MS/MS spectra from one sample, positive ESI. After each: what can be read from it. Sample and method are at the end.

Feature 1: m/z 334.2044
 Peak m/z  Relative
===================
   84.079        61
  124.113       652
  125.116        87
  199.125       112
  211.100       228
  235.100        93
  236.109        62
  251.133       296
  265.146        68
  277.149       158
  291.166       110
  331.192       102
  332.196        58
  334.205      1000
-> Formula: undetermined. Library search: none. It comes off at 150 s.

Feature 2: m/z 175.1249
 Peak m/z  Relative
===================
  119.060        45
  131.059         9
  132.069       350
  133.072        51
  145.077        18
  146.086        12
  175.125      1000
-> [M+H]+ of C11H14N2, probably 2-Butyl-1H-benzimidazole, CCCCc1nc2ccccc2[nH]1. (p = 0.81). It comes off at 154 s.
Possible structures for C11H14N2 [M+H]+ (probability): 2-Butyl-1H-benzimidazole, CCCCc1nc2ccccc2[nH]1 (0.81) | none of these (0.19)
Assigned peaks: 145.077 C9H9N2+ (loss of C2H6) | 119.060 C7H7N2+ (loss of C4H8)

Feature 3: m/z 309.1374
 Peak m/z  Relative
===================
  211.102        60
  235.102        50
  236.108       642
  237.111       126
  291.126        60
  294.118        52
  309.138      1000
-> Likely nickel adduct ion: NiC16H27O2+. (p = 0.63). It comes off at 172 s.

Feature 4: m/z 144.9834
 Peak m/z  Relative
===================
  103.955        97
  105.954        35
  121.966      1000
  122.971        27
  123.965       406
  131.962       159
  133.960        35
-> Reads as inorganic or metal-containing ion. A better scan would help confirm this. (p = 0.72). It comes off at 542 s.

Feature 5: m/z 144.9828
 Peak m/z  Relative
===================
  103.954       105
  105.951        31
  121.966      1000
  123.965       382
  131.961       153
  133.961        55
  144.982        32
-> Reads as inorganic or metal-containing ion. (p = 0.80). It comes off at 547 s.

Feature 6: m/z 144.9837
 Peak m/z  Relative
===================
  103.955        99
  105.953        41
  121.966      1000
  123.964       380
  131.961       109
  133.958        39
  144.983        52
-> Reads as inorganic or metal-containing ion. A better scan would help confirm this. (p = 0.65). It comes off at 579 s.

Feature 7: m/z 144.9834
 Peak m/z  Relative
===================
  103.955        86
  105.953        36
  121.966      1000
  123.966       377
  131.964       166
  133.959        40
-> Reads as inorganic or metal-containing ion. A better scan would help confirm this. (p = 0.71). It comes off at 583 s.

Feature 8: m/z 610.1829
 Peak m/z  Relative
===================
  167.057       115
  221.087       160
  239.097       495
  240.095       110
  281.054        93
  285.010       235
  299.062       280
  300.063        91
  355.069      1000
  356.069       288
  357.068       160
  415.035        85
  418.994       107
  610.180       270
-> Reads as siloxane background ion. (p = 0.95). It comes off at 596 s.

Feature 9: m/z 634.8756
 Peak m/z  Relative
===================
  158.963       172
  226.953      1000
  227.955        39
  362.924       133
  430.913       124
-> Reads as inorganic or metal-containing ion. (p = 0.80). It comes off at 599 s.

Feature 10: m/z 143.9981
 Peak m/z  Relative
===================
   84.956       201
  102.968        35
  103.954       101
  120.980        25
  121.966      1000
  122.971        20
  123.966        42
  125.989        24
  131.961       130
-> Reads as inorganic or metal-containing ion. (p = 0.80). It comes off at 605 s.
